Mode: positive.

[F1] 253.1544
55.0545 | 7.1 C4H7+
69.0336 | 2.1
69.0699 | 7.2 C5H9+
81.0699 | 2.5
83.0603 | 37.1 C4H7N2+
83.0855 | 9.7 C6H11+
84.0443 | 40.4 C4H6NO+
97.1011 | 22.5 C7H13+
100.1120 | 2.9
101.0709 | 16.8 C4H9N2O+
107.0856 | 3.0
125.0960 | 28.6 C8H13O+
129.0657 | 13.1 C5H9N2O2+
130.0498 | 17.9 C5H8NO3+
137.0597 | 5.3 C8H9O2+
142.1226 | 100.0 C8H16NO+
157.1011 | 1.8
171.1163 | 1.8
175.1115 | 4.9 C12H15O+ (CH6N2O2 lost)
181.0855 | 1.7
189.1271 | 5.7
193.1221 | 3.2
207.1378 | 3.7
208.1330 | 7.0 C12H18NO2+ (CH3NO lost)
217.1222 | 6.8
225.1598 | 4.4 C12H21N2O2+ (CO lost)
235.1324 | 19.9
253.1525 | 8.2 precursor
Assignment: Tentative composition C13H21N2O3+. (p = 0.77). RT = 666 s

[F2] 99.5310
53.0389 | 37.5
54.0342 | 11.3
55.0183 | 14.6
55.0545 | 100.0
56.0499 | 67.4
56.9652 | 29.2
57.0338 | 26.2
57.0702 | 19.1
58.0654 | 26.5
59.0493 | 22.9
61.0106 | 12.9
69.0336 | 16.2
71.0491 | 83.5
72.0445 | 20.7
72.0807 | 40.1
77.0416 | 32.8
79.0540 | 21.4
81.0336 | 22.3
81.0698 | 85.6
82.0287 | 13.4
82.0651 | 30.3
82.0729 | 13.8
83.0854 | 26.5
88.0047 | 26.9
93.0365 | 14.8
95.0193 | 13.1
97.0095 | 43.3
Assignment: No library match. No confident formula. RT = 666 s

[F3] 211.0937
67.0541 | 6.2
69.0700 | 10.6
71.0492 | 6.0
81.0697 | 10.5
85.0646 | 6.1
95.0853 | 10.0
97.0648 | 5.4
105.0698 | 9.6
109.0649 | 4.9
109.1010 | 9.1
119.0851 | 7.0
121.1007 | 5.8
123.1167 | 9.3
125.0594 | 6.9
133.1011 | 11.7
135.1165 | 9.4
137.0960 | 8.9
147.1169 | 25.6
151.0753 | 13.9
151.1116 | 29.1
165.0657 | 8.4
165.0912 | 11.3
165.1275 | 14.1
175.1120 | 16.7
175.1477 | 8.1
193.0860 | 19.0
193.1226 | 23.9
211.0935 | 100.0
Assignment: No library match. No confident formula. Fragments with one fitting formula: 109.1010 C8H13+, 97.0648 C6H9O+, 95.0853 C7H11+, 85.0646 C5H9O+, 81.0697 C6H9+, 71.0492 C4H7O+, 69.0700 C5H9+, 67.0541 C5H7+. RT = 668 s

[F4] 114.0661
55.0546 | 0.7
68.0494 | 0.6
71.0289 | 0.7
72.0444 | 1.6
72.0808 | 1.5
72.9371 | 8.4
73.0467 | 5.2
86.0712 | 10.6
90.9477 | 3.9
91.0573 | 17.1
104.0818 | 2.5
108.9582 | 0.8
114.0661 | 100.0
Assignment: Tentative composition C4H8N3O+. The call may need more than this one scan. RT = 668 s

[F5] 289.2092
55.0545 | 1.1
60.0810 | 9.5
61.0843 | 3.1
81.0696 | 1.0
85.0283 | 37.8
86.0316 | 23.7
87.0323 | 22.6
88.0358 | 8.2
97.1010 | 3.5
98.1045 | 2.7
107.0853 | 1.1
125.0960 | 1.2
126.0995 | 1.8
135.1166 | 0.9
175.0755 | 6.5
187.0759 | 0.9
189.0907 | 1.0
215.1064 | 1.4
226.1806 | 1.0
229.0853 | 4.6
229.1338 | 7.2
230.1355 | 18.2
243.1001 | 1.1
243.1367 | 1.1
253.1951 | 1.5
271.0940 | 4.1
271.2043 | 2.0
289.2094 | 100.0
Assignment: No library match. No confident formula. Neutral losses: C3H9N to 230.1355. Fragments with one fitting formula: 85.0283 C4H5O2+, 60.0810 C3H10N+. Commonly read as 85.0283 (the acylcarnitine marker), though other structures fit. RT = 668 s

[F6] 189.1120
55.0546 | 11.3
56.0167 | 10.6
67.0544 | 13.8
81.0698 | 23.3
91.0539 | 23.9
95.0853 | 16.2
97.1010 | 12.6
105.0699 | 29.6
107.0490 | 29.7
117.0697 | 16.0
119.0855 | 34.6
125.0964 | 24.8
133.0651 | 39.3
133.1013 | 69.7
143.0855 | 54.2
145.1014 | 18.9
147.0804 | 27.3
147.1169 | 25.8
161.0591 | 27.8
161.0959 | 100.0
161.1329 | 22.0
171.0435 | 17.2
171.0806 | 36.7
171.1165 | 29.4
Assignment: Likely formula C9H16O4 ([M+H]+, ion C9H17O4+). RT = 668 s

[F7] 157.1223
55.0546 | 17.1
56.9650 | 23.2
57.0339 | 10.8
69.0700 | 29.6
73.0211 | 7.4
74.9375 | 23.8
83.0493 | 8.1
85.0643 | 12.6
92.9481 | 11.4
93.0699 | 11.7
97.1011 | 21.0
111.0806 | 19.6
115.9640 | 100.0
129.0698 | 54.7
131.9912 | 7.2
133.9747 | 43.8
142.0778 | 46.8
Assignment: The ion is C9H17O2+. This ion alone may not settle the call. Some main peaks are unassigned, so the spectrum may be mixed. RT = 669 s

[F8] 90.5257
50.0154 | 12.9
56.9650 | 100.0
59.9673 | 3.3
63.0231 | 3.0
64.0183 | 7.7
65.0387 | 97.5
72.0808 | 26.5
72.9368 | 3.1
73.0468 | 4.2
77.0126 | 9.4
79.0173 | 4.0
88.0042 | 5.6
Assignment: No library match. No confident formula. RT = 669 s

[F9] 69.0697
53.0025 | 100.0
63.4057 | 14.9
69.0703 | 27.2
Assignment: The ion is C5H9+. Possibly formed in the source. RT = 671 s

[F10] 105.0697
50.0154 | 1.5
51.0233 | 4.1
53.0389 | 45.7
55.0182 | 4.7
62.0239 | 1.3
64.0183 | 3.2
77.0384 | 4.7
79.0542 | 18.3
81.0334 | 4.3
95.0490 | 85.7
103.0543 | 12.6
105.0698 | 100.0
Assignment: The ion is C8H9+. RT = 671 s

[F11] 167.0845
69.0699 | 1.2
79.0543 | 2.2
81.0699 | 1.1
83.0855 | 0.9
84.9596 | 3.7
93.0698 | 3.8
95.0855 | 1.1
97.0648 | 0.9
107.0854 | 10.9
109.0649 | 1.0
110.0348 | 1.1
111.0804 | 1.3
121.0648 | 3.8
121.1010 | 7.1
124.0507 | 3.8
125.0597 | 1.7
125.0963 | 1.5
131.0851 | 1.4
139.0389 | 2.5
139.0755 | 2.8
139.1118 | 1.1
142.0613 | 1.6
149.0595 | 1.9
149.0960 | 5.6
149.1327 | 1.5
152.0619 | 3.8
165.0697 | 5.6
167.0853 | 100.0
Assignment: Tentative composition C13H11+. RT = 672 s

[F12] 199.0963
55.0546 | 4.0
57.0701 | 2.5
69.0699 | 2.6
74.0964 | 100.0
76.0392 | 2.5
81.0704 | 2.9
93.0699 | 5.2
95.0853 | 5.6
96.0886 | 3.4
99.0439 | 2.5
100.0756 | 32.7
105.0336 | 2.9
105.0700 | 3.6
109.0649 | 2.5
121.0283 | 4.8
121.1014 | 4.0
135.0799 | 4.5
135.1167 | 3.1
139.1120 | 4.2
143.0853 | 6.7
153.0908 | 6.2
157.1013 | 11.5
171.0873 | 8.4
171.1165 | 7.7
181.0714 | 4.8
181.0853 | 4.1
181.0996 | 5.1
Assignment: Tentative composition C10H15O4+. RT = 673 s

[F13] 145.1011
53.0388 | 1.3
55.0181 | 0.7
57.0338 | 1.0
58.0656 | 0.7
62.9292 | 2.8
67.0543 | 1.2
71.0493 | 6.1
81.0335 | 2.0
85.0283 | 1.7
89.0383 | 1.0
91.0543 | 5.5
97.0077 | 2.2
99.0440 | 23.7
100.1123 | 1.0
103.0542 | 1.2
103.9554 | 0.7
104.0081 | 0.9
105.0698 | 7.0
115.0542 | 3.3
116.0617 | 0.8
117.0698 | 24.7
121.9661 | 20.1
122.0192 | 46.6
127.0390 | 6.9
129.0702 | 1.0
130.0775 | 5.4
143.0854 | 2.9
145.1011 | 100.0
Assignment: Tentative composition C11H13+. RT = 674 s

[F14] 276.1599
61.0561 | 1.8
81.0697 | 4.8 C6H9+
86.0965 | 4.1 C5H12N+
123.0441 | 5.2 C7H7O2+
123.1165 | 13.4 C9H15+
126.0217 | 2.4
159.1164 | 6.4 C12H15+
213.1875 | 2.0
230.1188 | 2.3
230.1573 | 8.5
258.0762 | 2.3
258.1148 | 3.5
258.1565 | 2.3
276.1599 | 100.0 precursor
Assignment: Tentative composition C16H22NO3+. This ion alone may not settle the call. (p = 0.62). RT = 676 s

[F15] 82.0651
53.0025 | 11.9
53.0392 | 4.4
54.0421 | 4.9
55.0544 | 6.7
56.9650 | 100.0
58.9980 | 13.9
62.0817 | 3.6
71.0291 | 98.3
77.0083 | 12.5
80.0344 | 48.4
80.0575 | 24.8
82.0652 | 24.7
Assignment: The ion is C5H8N+. This ion alone may not settle the call. Some main peaks are unassigned, so the spectrum may be mixed. RT = 677 s

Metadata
Sample origin: Homo sapiens
Preparation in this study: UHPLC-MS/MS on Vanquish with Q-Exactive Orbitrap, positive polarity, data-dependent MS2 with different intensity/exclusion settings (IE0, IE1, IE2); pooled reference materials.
Material: urine
Method: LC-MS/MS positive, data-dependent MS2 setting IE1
Treatment: smokers
Title: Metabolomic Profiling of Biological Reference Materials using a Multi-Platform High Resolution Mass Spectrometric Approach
